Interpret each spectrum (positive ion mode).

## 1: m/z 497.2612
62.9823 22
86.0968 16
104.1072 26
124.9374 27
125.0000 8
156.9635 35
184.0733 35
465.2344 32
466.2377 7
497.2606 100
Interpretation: Small ions: 104.1072 C5H14NO+, 86.0968 C5H12N+. Possible markers: 104.1072 (choline). No confident formula. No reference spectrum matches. It comes off at 5.6 min.

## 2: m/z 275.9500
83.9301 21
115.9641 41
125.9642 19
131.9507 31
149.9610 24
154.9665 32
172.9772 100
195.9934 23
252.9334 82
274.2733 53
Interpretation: Reads as inorganic or metal-containing ion. (p = 0.65). It comes off at 5.7 min.

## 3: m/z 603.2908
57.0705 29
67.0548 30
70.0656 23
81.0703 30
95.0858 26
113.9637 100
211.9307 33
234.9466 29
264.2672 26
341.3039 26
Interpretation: Small ions: 95.0858 C7H11+, 81.0703 C6H9+, 70.0656 C4H8N+, 67.0548 C5H7+, 57.0705 C4H9+. Possible markers: 70.0656 (proline immonium). No confident formula. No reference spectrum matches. It comes off at 5.7 min.

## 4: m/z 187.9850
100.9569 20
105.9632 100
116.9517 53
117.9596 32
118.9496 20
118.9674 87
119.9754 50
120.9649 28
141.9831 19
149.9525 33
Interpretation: Reads as inorganic or metal-containing ion. (p = 0.65). It comes off at 5.7 min.

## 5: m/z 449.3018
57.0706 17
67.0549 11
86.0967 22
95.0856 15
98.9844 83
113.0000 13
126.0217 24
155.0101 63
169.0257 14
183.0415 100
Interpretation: Small ions: 95.0856 C7H11+, 86.0967 C5H12N+, 67.0549 C5H7+, 57.0706 C4H9+. No confident formula. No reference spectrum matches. It comes off at 5.8 min.

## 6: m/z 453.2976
57.0340 9 C3H5O+
57.0705 25 C4H9+
67.0547 8 C5H7+
71.0862 16 C5H11+
85.1018 9 C6H13+
86.0967 10
95.0859 12 C7H11+
112.9999 73 CH6O4P+
169.0257 100 C4H10O5P+
341.3036 34
Interpretation: Tentatively CCCCCCCCCCCCCCCCCC(=O)OCC(O)COP(=O)(O)OC or a related isomer (C22H45O7P, [M+H]+). Class: Glycerophospholipids. (p = 0.65). It comes off at 5.8 min.
Possible structures for C22H45O7P [M+H]+ (probability): 0.65 CCCCCCCCCCCCCCCCCC(=O)OCC(O)COP(=O)(O)OC | 0.03 CCCCCCCCCCCCCCCCCC(=O)OC(CO)COP(=O)(O)OC (in silico) | 0.32 none of these

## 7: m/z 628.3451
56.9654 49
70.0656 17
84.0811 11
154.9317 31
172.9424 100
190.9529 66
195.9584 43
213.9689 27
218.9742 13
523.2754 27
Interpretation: Small ions: 84.0811 C5H10N+, 70.0656 C4H8N+. Possible markers: 70.0656 (proline immonium). No confident formula. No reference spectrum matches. It comes off at 5.8 min.

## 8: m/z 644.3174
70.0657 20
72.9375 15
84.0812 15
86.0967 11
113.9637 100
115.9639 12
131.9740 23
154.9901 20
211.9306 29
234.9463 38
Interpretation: Small ions: 86.0967 C5H12N+, 84.0812 C5H10N+, 70.0657 C4H8N+. Possible markers: 70.0657 (proline immonium). No confident formula. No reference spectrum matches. It comes off at 5.9 min.

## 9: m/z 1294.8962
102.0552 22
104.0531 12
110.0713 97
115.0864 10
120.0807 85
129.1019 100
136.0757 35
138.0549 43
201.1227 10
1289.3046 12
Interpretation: Small ions: 120.0807 C8H10N+, 115.0864 C5H11N2O+, 110.0713 C5H8N3+, 102.0552 C4H8NO2+. Possible markers: 120.0807 (phenylalanine immonium), 110.0713 (histidine immonium). No confident formula. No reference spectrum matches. It comes off at 5.9 min.

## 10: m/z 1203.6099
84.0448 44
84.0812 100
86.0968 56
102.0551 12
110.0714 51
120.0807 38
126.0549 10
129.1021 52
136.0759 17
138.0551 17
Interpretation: Small ions: 120.0807 C8H10N+, 102.0551 C4H8NO2+, 86.0968 C5H12N+, 84.0812 C5H10N+, 84.0448 C4H6NO+. Possible markers: 120.0807 (phenylalanine immonium), 86.0968 (leucine or isoleucine immonium), 84.0812 (lysine or pipecolate immonium). No confident formula. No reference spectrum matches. It comes off at 6.0 min.

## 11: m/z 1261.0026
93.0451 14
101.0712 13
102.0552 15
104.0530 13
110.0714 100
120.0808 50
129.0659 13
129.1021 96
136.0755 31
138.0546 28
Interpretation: Small ions: 129.0659 C5H9N2O2+, 120.0808 C8H10N+, 110.0714 C5H8N3+, 102.0552 C4H8NO2+, 101.0712 C4H9N2O+, 93.0451 C5H5N2+. Possible markers: 120.0808 (phenylalanine immonium), 110.0714 (histidine immonium). No confident formula. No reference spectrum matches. It comes off at 6.0 min.

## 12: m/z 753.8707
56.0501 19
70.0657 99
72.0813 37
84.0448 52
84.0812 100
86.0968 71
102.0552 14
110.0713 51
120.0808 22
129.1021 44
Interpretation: Small ions: 120.0808 C8H10N+, 110.0713 C5H8N3+, 102.0552 C4H8NO2+, 86.0968 C5H12N+, 84.0812 C5H10N+, 84.0448 C4H6NO+, 72.0813 C4H10N+, 70.0657 C4H8N+, 56.0501 C3H6N+. Possible markers: 120.0808 (phenylalanine immonium), 110.0713 (histidine immonium), 86.0968 (leucine or isoleucine immonium). No confident formula. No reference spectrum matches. It comes off at 6.1 min.

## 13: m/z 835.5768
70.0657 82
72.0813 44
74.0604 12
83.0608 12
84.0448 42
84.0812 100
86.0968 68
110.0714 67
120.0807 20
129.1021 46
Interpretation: Small ions: 120.0807 C8H10N+, 110.0714 C5H8N3+, 86.0968 C5H12N+, 84.0812 C5H10N+, 84.0448 C4H6NO+, 83.0608 C4H7N2+, 74.0604 C3H8NO+, 72.0813 C4H10N+, 70.0657 C4H8N+. Possible markers: 120.0807 (phenylalanine immonium), 110.0714 (histidine immonium), 84.0812 (lysine or pipecolate immonium). No confident formula. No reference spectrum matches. It comes off at 6.1 min.

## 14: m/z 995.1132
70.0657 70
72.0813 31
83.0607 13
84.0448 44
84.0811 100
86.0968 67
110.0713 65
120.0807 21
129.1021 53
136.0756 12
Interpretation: Small ions: 120.0807 C8H10N+, 110.0713 C5H8N3+, 86.0968 C5H12N+, 84.0811 C5H10N+, 84.0448 C4H6NO+, 83.0607 C4H7N2+, 72.0813 C4H10N+, 70.0657 C4H8N+. Possible markers: 120.0807 (phenylalanine immonium), 110.0713 (histidine immonium), 86.0968 (leucine or isoleucine immonium). No confident formula. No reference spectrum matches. It comes off at 6.1 min.

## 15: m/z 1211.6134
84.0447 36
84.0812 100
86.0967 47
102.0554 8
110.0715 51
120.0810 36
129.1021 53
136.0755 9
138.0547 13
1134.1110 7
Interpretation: Small ions: 120.0810 C8H10N+, 102.0554 C4H8NO2+, 86.0967 C5H12N+, 84.0812 C5H10N+, 84.0447 C4H6NO+. Possible markers: 120.0810 (phenylalanine immonium), 86.0967 (leucine or isoleucine immonium), 84.0812 (lysine or pipecolate immonium). No confident formula. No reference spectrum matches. It comes off at 6.1 min.

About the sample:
Species: Mus musculus
Instrument: Q Exactive Plus
Preparation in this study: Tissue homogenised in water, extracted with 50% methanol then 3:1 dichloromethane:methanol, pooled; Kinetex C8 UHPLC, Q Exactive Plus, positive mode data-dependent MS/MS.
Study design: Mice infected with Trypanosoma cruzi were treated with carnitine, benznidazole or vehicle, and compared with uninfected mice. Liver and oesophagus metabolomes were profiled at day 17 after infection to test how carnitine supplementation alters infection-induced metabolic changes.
Health: acute Chagas disease
Material: oesophagus
Time: 17 days after infection
Strain: C3H/HeJ
Method: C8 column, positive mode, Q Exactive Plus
Treatment: infected, carnitine
Title: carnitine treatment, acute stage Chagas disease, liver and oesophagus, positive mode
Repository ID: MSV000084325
